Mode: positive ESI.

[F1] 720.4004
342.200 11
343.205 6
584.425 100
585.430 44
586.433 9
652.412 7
Ranked ion formulas (unconfirmed): C35H64NO10P2+ (100% of fragment height). It comes off at 22.8 min.

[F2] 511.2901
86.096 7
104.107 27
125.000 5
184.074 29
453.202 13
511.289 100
Fragments with one fitting formula: 104.107 C5H14NO+, 86.096 C5H12N+. Possible markers: 104.107 (choline). It comes off at 14.9 min.

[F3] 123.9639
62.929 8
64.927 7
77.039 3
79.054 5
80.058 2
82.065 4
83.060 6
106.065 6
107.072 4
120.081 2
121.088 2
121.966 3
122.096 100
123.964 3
Not annotated. It comes off at 26.0 min.

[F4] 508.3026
60.081 4
71.073 7
86.096 30 C5H12N+
98.984 6 H4O4P+
104.107 90 C5H14NO+
105.110 4
125.000 22 C2H6O4P+
166.062 3
184.073 100 C5H15NO4P+
185.077 7
258.110 3
490.291 6 C24H45NO7P+
491.297 3
508.303 40 C24H47NO8P+ precursor
Ion C24H47NO8P+, likely [M+H]+ of C24H46NO8P; structure open. Likely class: Glycerophospholipids. Estimated probability 0.85. It comes off at 13.5 min.

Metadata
Organism or sample type: Pseudo-nitzschia multistriata
Acquired on: Bruker Daltonics maXis series
Medium: artificial sea water
Material: cell pellet endo-metabolites
Dataset: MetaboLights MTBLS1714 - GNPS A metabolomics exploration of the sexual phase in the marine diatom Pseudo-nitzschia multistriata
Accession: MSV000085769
